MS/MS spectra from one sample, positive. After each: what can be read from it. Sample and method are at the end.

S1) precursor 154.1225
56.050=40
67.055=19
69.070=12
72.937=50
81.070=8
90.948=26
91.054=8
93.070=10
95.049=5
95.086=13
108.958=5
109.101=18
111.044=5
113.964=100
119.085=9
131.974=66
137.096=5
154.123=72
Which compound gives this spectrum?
The ion is C9H16NO+. Some main peaks are unassigned, so the spectrum may be mixed. RT = 157 s

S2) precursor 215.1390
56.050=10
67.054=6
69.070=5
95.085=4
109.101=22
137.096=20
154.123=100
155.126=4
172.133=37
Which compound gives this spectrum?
[M+H]+ of C10H18N2O3, probably Dethiobiotin, CC1NC(=O)NC1CCCCCC(=O)O. RT = 157 s.
Fragment ions: m/z 56.050 C3H6N+ | m/z 67.054 C5H7+ | m/z 69.070 C5H9+ | m/z 95.085 C7H11+ | m/z 109.101 C8H13+ | m/z 137.096 C9H13O+ | m/z 154.123 C9H16NO+ | m/z 172.133 C9H18NO2+
Candidates for C10H18N2O3 [M+H]+, with the chance of each: Dethiobiotin, CC1NC(=O)NC1CCCCCC(=O)O, p=0.78 | other, p=0.22

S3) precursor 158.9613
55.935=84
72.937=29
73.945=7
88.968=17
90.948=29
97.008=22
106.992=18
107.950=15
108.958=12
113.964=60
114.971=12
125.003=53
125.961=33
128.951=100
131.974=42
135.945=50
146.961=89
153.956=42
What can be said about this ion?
Likely inorganic or metal-containing ion. RT = 112 s

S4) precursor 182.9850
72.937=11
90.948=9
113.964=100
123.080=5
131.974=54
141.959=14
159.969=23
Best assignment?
Likely inorganic or metal-containing ion. RT = 111 s

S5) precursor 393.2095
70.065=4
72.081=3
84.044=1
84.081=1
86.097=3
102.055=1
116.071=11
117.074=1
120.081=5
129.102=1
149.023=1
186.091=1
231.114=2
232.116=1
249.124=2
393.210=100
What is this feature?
Ranked ion formulas (unconfirmed): C14H29N6O7+ 0.22. Low-mass fragments fit 129.102 C6H13N2O+, 120.081 C8H10N+, 116.071 C5H10NO2+, 102.055 C4H8NO2+, 86.097 C5H12N+, 84.081 C5H10N+, 84.044 C4H6NO+, 72.081 C4H10N+, 70.065 C4H8N+. RT = 147 s

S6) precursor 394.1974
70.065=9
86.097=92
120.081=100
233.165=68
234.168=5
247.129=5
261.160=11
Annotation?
Tentatively Ile-Phe-Asp, CCC(C)C(N)C(=O)NC(Cc1ccccc1)C(=O)NC(CC(=O)O)C(=O)O or a related isomer (C19H27N3O6, [M+H]+). Class: Carboxylic acids and derivatives. RT = 120 s.
Fragment ions: m/z 70.065 C4H8N+ | m/z 86.097 C5H12N+ | m/z 120.081 C8H10N+ | m/z 233.165 C14H21N2O+ | m/z 247.129 C10H19N2O5+ | m/z 261.160 C15H21N2O2+
Candidates for C19H27N3O6 [M+H]+, with the chance of each: Ile-Phe-Asp, CCC(C)C(N)C(=O)NC(Cc1ccccc1)C(=O)NC(CC(=O)O)C(=O)O, p=0.51 | Leu-Phe-Asp, CC(C)CC(N)C(=O)NC(Cc1ccccc1)C(=O)NC(CC(=O)O)C(=O)O, p=0.09 | other, p=0.40

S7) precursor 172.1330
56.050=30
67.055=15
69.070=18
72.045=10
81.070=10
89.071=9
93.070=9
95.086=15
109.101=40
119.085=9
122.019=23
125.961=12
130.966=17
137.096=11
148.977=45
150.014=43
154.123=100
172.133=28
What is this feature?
C9H18NO2+; most likely C9H17NO2 as [M+H]+. No structure assigned. RT = 158 s.
Fragment ions: m/z 56.050 C3H6N+ | m/z 67.055 C5H7+ | m/z 69.070 C5H9+ | m/z 72.045 C3H6NO+ | m/z 81.070 C6H9+ | m/z 93.070 C7H9+ | m/z 95.086 C7H11+ | m/z 109.101 C8H13+ | m/z 119.085 C9H11+ | m/z 137.096 C9H13O+ | m/z 154.123 C9H16NO+ | m/z 172.133 precursor
Candidates for C9H17NO2 [M+H]+, with the chance of each: gabapentin, NCC1(CC(=O)O)CCCCC1, p=0.34 | other, p=0.66

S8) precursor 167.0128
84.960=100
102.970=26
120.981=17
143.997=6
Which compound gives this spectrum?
Likely inorganic or metal-containing ion. RT = 122 s

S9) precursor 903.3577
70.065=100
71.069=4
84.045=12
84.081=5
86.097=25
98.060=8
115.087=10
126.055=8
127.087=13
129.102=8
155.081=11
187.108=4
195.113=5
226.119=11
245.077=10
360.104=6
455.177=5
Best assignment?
Low-mass fragments fit 155.081 C7H11N2O2+, 129.102 C6H13N2O+, 127.087 C6H11N2O+, 126.055 C6H8NO2+, 115.087 C5H11N2O+, 98.060 C5H8NO+, 86.097 C5H12N+, 84.081 C5H10N+, 84.045 C4H6NO+, 70.065 C4H8N+. RT = 158 s

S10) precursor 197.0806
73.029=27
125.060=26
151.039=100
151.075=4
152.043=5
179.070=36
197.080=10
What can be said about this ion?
[M+H]+ of C10H12O4; best candidate, uncertain: beta-Hydroxypropiovanillone, COc1cc(C(=O)CCO)ccc1O. Class: Organooxygen compounds. RT = 121 s.
Fragment ions: m/z 73.029 C3H5O2+ | m/z 125.060 C7H9O2+ | m/z 151.039 C8H7O3+ | m/z 151.075 C9H11O2+ | m/z 179.070 C10H11O3+ | m/z 197.080 precursor
Candidates for C10H12O4 [M+H]+, with the chance of each: beta-Hydroxypropiovanillone, COc1cc(C(=O)CCO)ccc1O, p=0.57 | 3-hydroxy-1-(3-hydroxy-4-methoxyphenyl)propan-1-one, COc1ccc(C(=O)CCO)cc1O, p=0.03 | other, p=0.40

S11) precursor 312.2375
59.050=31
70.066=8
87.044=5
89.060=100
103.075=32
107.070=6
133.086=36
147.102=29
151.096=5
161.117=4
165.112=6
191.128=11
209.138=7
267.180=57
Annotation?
Tentative composition C14H34NO6+. This spectrum alone may not be enough to confirm it. RT = 140 s.
Fragment ions: m/z 59.050 C3H7O+ | m/z 87.044 C4H7O2+ | m/z 89.060 C4H9O2+ | m/z 103.075 C5H11O2+ | m/z 107.070 C4H11O3+ | m/z 133.086 C6H13O3+ | m/z 147.102 C7H15O3+ | m/z 151.096 C6H15O4+ | m/z 161.117 C8H17O3+ | m/z 165.112 C7H17O4+ | m/z 209.138 C9H21O5+ | m/z 267.180 C12H27O6+

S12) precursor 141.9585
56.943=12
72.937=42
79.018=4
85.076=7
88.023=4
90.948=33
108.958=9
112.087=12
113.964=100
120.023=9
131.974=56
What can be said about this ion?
Likely inorganic or metal-containing ion. RT = 109 s

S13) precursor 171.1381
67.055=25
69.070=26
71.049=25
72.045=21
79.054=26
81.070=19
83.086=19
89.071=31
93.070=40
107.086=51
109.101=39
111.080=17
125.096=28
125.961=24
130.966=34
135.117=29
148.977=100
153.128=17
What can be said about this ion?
The ion is C10H19O2+. RT = 121 s.
Fragment ions: m/z 67.055 C5H7+ | m/z 69.070 C5H9+ | m/z 71.049 C4H7O+ | m/z 79.054 C6H7+ | m/z 81.070 C6H9+ | m/z 83.086 C6H11+ | m/z 93.070 C7H9+ | m/z 107.086 C8H11+ | m/z 109.101 C8H13+ | m/z 111.080 C7H11O+ | m/z 125.096 C8H13O+ | m/z 135.117 C10H15+ | m/z 153.128 C10H17O+

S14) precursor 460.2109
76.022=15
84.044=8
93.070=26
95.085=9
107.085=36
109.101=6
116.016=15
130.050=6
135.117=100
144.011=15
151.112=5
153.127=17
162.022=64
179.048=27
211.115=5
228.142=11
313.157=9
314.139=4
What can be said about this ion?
C20H34N3O7S+; most likely C20H33N3O7S as [M+H]+. No structure assigned. Class: Carboxylic acids and derivatives. RT = 157 s.
Fragment ions: m/z 76.022 C2H6NS+ | m/z 84.044 C4H6NO+ | m/z 93.070 C7H9+ | m/z 95.085 C7H11+ | m/z 107.085 C8H11+ | m/z 109.101 C8H13+ | m/z 116.016 C4H6NOS+ | m/z 130.050 C5H8NO3+ | m/z 135.117 C10H15+ | m/z 144.011 C5H6NO2S+ | m/z 151.112 C10H15O+ | m/z 153.127 C10H17O+ | m/z 162.022 C5H8NO3S+ | m/z 211.115 C12H19OS+ | m/z 228.142 C12H22NOS+ | m/z 313.157 C15H25N2O3S+

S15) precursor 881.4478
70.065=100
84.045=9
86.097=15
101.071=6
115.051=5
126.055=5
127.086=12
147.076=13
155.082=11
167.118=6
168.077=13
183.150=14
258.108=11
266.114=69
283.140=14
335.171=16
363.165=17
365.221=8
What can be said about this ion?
Low-mass fragments fit 168.077 C7H10N3O2+, 167.118 C9H15N2O+, 155.082 C7H11N2O2+, 147.076 C5H11N2O3+, 127.086 C6H11N2O+, 126.055 C6H8NO2+, 115.051 C4H7N2O2+, 101.071 C4H9N2O+, 86.097 C5H12N+, 84.045 C4H6NO+, 70.065 C4H8N+. RT = 121 s

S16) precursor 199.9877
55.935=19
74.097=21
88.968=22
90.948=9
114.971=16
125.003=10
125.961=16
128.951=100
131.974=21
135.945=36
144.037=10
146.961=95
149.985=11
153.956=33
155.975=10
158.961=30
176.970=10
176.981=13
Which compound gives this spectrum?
Likely inorganic or metal-containing ion. RT = 113 s

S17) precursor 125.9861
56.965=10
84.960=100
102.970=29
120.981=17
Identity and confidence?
Probably not a sample metabolite as such: calcium adduct ion, CaC3H4NO2+. RT = 137 s

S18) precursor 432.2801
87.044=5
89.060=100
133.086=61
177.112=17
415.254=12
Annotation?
[M+NH4]+ of C18H38O10, probably Nonaethylene glycol, OCCOCCOCCOCCOCCOCCOCCOCCOCCO. Class: Organooxygen compounds. RT = 156 s.
Fragment ions: m/z 87.044 C4H7O2+ | m/z 89.060 C4H9O2+ | m/z 133.086 C6H13O3+ | m/z 177.112 C8H17O4+ | m/z 415.254 C18H39O10+
Candidates for C18H38O10 [M+NH4]+, with the chance of each: Nonaethylene glycol, OCCOCCOCCOCCOCCOCCOCCOCCOCCO, p=0.88 | other, p=0.12

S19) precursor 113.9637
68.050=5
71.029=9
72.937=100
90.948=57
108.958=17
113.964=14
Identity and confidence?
Probably not a sample metabolite as such: iron adduct ion, FeC2H4NO+. RT = 130 s

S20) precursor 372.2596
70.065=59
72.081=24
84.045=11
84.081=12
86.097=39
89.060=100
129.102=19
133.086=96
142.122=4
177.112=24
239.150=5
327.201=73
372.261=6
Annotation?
Tentative composition C16H38NO8+. Class: Organooxygen compounds. RT = 131 s.
Fragment ions: m/z 89.060 C4H9O2+ | m/z 133.086 C6H13O3+ | m/z 177.112 C8H17O4+ | m/z 239.150 C10H23O6+ | m/z 327.201 C14H31O8+ | m/z 372.261 precursor

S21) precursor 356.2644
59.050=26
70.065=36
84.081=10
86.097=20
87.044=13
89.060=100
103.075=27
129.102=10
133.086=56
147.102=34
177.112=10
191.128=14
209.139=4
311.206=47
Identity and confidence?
Tentative composition C16H38NO7+. Class: Organooxygen compounds. RT = 156 s.
Fragment ions: m/z 59.050 C3H7O+ | m/z 87.044 C4H7O2+ | m/z 89.060 C4H9O2+ | m/z 103.075 C5H11O2+ | m/z 133.086 C6H13O3+ | m/z 147.102 C7H15O3+ | m/z 177.112 C8H17O4+ | m/z 191.128 C9H19O4+ | m/z 209.139 C9H21O5+ | m/z 311.206 C14H31O7+

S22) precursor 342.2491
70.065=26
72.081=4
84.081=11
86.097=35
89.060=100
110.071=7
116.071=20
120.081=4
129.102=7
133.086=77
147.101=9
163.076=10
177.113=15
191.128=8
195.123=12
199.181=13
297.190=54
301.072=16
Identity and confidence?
Tentative composition C15H36NO7+. A better scan would help confirm this. RT = 136 s.
Fragment ions: m/z 89.060 C4H9O2+ | m/z 133.086 C6H13O3+ | m/z 147.101 C7H15O3+ | m/z 163.076 C10H11O2+ | m/z 177.113 C8H17O4+ | m/z 195.123 C8H19O5+ | m/z 297.190 C13H29O7+

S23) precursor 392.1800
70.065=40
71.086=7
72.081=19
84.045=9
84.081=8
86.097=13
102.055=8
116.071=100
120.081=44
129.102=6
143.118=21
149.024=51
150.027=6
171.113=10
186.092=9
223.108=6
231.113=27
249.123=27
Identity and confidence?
Likely Glu-Phe-Pro, NC(CCC(=O)O)C(=O)NC(Cc1ccccc1)C(=O)N1CCCC1C(=O)O or a close isomer (C19H25N3O6, [M+H]+). Class: Carboxylic acids and derivatives. RT = 151 s.
Fragment ions: m/z 70.065 C4H8N+ | m/z 71.086 C5H11+ | m/z 72.081 C4H10N+ | m/z 84.045 C4H6NO+ | m/z 84.081 C5H10N+ | m/z 86.097 C5H12N+ | m/z 102.055 C4H8NO2+ | m/z 116.071 C5H10NO2+ | m/z 120.081 C8H10N+ | m/z 129.102 C6H13N2O+ | m/z 143.118 C7H15N2O+ | m/z 149.024 C8H5O3+ | m/z 171.113 C8H15N2O2+ | m/z 186.092 C12H12NO+ | m/z 223.108 C11H15N2O3+ | m/z 231.113 C13H15N2O2+ | m/z 249.123 C13H17N2O3+
Candidates for C19H25N3O6 [M+H]+, with the chance of each: Glu-Phe-Pro, NC(CCC(=O)O)C(=O)NC(Cc1ccccc1)C(=O)N1CCCC1C(=O)O, p=0.70 | other, p=0.30

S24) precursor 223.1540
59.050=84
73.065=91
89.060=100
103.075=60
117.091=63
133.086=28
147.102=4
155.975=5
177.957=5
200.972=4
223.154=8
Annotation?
C10H23O5+; most likely C10H22O5 as [M+H]+. No structure assigned. Class: Organooxygen compounds. RT = 127 s.
Fragment ions: m/z 59.050 C3H7O+ | m/z 73.065 C4H9O+ | m/z 89.060 C4H9O2+ | m/z 103.075 C5H11O2+ | m/z 117.091 C6H13O2+ | m/z 133.086 C6H13O3+ | m/z 147.102 C7H15O3+ | m/z 223.154 precursor
Candidates for C10H22O5 [M+H]+, with the chance of each: Tetraglyme, COCCOCCOCCOCCOC, p=0.30 | 3,6,9,12-Tetraoxatetradecan-1-ol, CCOCCOCCOCCOCCO, p=0.03 | other, p=0.67

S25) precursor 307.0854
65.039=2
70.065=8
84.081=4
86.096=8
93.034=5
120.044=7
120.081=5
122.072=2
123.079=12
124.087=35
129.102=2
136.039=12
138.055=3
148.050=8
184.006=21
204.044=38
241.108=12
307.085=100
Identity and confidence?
[M+H]+ of C13H14N4O3S, probably Cc1cc(C)nc(NS(=O)(=O)c2ccc(NC=O)cc2)n1. Class: Benzene and substituted derivatives. RT = 142 s.
Fragment ions: m/z 65.039 C5H5+ | m/z 70.065 C4H8N+ | m/z 84.081 C5H10N+ | m/z 93.034 C6H5O+ | m/z 120.044 C7H6NO+ | m/z 120.081 C8H10N+ | m/z 122.072 C6H8N3+ | m/z 123.079 C6H9N3+• | m/z 124.087 C6H10N3+ | m/z 136.039 C7H6NO2+ | m/z 138.055 C7H8NO2+ | m/z 148.050 C7H6N3O+ | m/z 184.006 C7H6NO3S+ | m/z 204.044 C6H10N3O3S+ | m/z 241.108 C13H13N4O+ | m/z 307.085 precursor
Candidates for C13H14N4O3S [M+H]+, with the chance of each: Cc1cc(C)nc(NS(=O)(=O)c2ccc(NC=O)cc2)n1, p=0.72 | other, p=0.28

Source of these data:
Sample origin: Homo sapiens
Mass spectrometer: Q Exactive
Preparation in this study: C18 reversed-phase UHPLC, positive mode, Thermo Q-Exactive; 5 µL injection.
Time: 16:00
Method: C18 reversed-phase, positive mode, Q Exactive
Project: SEED - - part 1 Jan 2018
